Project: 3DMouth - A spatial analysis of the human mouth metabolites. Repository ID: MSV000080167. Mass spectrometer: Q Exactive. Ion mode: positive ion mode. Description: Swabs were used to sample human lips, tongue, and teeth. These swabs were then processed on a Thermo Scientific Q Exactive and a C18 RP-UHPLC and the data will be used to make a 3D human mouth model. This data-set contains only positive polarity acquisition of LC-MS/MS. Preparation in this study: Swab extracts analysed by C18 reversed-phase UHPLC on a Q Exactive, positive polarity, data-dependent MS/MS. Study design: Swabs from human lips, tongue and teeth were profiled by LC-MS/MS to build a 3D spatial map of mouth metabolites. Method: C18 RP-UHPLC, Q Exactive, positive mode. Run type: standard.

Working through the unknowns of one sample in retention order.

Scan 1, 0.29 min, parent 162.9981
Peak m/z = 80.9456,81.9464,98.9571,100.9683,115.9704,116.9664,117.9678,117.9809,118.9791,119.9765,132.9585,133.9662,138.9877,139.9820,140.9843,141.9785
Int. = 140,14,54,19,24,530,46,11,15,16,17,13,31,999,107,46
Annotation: Likely inorganic or metal-containing ion.

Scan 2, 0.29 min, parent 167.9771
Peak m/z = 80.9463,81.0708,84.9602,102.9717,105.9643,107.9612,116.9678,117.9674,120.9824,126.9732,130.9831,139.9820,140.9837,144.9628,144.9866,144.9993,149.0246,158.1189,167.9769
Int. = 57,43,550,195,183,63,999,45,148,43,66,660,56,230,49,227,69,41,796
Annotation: Likely inorganic or metal-containing ion.

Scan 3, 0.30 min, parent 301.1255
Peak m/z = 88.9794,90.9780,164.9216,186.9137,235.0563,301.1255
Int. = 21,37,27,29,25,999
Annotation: Tentative composition C12H22NaO7+. A better scan would help confirm this.

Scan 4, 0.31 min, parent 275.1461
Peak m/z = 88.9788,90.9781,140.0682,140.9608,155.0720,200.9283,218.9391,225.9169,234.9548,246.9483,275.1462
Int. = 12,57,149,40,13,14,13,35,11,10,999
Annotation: Likely inorganic or metal-containing ion. A better scan would help confirm this.

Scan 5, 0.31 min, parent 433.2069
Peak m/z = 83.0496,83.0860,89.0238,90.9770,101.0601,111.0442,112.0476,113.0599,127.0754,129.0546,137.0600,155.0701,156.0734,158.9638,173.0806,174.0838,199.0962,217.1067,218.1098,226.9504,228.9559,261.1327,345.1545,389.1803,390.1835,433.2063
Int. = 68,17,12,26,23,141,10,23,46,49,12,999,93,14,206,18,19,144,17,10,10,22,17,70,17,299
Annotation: Tentatively 1,4,7,14,17,20-hexaoxacyclohexacosane-8,13,21,26-tetrone, O=C1CCCCC(=O)OCCOCCOC(=O)CCCCC(=O)OCCOCCO1 (C20H32O10, [M+H]+). Likely class: Carboxylic acids and derivatives.
Peak formulas, by exact mass: 433.2063: C20H33O10+ (precursor) | 389.1803: C18H29O9+ (C2H4O lost) | 217.1067: C10H17O5+ | 173.0806: C8H13O4+ | 155.0701: C8H11O3+ | 129.0546: C6H9O3+ | 127.0754: C7H11O2+ | 111.0442: C6H7O2+ | 83.0496: C5H7O+
Ranked candidates for C20H32O10 [M+H]+: 1,4,7,14,17,20-hexaoxacyclohexacosane-8,13,21,26-tetrone, O=C1CCCCC(=O)OCCOCCOC(=O)CCCCC(=O)OCCOCCO1, p=0.67 | other, p=0.33

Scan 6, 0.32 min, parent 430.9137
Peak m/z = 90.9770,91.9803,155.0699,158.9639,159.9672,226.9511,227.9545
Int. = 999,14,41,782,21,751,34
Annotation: Likely inorganic or metal-containing ion.

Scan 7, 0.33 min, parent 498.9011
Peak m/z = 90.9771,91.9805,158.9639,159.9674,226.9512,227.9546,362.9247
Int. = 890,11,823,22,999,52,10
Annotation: Reads as salt cluster ion (C7H3O10F6Na6+).

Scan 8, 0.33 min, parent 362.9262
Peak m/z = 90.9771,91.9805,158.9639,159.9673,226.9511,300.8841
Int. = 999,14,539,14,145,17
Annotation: Reads as salt cluster ion (C5H5O10Na6+).
